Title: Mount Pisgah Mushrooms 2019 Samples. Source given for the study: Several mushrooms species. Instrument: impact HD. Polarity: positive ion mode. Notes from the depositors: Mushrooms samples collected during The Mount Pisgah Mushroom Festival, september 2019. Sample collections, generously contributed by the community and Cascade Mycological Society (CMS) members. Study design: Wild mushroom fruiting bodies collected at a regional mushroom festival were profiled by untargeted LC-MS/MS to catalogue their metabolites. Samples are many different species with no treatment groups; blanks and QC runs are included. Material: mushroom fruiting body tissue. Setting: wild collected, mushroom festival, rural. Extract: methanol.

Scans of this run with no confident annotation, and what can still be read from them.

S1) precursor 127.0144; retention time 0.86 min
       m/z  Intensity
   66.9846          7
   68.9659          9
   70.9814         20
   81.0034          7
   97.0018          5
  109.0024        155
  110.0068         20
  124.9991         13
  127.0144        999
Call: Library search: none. Ranked ion formulas (unconfirmed): C4H3N2O3+, score 0.87. Top candidate: [M+H]+ of C4H2N2O3.

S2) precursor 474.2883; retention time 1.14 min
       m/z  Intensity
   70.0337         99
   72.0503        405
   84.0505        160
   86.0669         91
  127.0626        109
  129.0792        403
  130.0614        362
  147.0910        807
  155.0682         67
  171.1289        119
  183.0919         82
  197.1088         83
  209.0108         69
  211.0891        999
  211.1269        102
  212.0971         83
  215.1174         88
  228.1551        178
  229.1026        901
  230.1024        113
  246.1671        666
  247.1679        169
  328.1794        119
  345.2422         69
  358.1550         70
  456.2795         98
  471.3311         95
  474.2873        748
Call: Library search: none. No confident formula. Low-mass fragments fit 147.0910 C9H11N2+.

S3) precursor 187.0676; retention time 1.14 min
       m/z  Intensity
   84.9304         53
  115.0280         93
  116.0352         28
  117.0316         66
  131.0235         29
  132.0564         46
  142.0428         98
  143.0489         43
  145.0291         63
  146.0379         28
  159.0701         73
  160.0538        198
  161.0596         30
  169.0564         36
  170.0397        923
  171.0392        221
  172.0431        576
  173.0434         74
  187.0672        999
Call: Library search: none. Ranked ion formulas (unconfirmed): C4H16N2O2PS+, score 0.23. Neutral losses: NH3 to 170.0397.

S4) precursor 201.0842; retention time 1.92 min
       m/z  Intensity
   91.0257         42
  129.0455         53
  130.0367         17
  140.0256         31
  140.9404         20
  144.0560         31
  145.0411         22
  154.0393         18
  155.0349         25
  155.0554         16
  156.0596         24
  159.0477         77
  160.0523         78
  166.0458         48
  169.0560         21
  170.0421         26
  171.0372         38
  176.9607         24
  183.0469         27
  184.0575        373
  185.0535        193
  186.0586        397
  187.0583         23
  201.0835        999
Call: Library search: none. No confident formula. Neutral losses: NH3 to 184.0575, H2O + NH3 to 166.0458.

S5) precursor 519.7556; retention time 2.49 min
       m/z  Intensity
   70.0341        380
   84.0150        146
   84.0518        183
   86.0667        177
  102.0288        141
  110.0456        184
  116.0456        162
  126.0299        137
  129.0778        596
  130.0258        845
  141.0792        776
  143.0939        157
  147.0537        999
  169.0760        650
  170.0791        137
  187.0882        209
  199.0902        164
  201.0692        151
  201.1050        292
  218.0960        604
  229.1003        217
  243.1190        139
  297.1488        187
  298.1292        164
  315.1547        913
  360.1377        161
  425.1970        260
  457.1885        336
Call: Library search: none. No confident formula.

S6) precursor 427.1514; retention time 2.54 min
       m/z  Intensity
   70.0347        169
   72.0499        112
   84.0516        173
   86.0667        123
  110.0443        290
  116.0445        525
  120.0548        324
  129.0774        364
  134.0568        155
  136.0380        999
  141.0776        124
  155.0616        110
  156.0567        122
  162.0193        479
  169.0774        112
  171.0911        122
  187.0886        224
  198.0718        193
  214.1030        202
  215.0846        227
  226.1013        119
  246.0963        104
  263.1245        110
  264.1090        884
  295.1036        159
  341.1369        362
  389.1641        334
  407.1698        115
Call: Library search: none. No confident formula. Low-mass fragments fit 171.0911 C11H11N2+, 120.0548 C6H6N3+.

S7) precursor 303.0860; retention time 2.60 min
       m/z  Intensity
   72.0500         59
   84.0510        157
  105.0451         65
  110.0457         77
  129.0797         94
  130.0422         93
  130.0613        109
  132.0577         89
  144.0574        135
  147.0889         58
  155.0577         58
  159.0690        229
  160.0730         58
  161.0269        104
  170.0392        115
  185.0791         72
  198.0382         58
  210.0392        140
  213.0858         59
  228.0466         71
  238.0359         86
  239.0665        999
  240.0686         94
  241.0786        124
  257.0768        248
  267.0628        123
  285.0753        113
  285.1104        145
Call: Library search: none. No confident formula. Neutral losses: H2O to 285.0753. Low-mass fragments fit 105.0451 C6H5N2+.

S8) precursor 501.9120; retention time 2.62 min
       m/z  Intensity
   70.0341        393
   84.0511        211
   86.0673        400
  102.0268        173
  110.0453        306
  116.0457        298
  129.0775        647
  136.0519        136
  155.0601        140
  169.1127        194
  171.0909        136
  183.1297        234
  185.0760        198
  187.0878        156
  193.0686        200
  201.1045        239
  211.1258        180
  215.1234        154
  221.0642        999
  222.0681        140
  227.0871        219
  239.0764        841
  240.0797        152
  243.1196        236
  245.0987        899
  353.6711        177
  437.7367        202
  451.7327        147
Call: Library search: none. No confident formula. Low-mass fragments fit 171.0909 C11H11N2+.

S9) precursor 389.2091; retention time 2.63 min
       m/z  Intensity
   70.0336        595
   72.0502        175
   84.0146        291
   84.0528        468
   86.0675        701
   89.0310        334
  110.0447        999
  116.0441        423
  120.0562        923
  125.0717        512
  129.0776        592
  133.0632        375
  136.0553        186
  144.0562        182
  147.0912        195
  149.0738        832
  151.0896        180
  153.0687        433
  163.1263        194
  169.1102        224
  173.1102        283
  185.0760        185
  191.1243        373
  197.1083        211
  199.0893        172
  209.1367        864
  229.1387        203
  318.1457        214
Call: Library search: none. No confident formula. Low-mass fragments fit 147.0912 C9H11N2+, 125.0717 C6H9N2O+.

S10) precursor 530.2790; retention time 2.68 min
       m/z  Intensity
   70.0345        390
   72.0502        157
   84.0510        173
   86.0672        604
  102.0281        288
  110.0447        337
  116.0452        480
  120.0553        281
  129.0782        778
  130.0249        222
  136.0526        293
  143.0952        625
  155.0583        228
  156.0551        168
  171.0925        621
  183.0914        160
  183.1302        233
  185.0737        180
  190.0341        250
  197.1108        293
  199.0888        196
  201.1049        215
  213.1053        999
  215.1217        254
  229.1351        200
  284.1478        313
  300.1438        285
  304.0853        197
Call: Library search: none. No confident formula. Low-mass fragments fit 156.0551 C9H6N3+, 120.0553 C6H6N3+.

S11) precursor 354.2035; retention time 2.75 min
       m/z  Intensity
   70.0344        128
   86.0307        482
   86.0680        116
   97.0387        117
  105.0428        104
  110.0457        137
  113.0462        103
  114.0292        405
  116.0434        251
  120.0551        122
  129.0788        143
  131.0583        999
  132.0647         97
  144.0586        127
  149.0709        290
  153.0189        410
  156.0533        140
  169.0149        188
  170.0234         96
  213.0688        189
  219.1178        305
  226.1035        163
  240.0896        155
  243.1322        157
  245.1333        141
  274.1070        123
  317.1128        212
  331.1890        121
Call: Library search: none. No confident formula. Low-mass fragments fit 132.0647 C5H10NO3+, 120.0551 C6H6N3+.

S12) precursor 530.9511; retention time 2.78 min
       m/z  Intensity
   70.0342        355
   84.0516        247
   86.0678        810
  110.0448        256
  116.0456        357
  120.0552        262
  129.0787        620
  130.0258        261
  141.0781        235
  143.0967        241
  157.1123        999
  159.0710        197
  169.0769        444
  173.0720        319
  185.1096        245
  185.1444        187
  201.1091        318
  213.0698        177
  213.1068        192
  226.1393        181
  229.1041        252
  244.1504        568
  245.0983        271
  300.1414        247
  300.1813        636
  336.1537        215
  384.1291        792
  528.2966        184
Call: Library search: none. No confident formula. Low-mass fragments fit 120.0552 C6H6N3+.

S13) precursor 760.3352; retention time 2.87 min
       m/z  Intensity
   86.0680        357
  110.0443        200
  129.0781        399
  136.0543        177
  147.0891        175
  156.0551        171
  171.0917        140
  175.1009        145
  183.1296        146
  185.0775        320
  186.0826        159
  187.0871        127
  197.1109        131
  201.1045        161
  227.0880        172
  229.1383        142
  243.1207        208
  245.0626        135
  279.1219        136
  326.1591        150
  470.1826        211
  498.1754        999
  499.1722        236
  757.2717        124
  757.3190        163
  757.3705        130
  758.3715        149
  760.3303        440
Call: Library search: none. No confident formula. Low-mass fragments fit 171.0917 C11H11N2+, 156.0551 C9H6N3+.

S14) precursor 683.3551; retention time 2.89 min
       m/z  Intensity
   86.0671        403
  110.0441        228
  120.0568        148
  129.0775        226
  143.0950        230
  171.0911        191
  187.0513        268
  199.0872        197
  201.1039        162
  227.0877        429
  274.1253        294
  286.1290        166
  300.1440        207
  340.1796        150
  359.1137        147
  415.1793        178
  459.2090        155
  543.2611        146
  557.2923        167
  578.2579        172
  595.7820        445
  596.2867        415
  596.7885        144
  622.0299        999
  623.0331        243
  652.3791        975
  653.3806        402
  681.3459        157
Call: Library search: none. No confident formula. Low-mass fragments fit 171.0911 C11H11N2+.

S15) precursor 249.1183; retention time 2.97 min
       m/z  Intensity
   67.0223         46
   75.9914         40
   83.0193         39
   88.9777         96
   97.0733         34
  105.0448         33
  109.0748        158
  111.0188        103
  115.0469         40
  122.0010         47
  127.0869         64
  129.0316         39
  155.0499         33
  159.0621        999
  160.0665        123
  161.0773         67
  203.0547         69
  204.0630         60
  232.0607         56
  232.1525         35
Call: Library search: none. No confident formula.
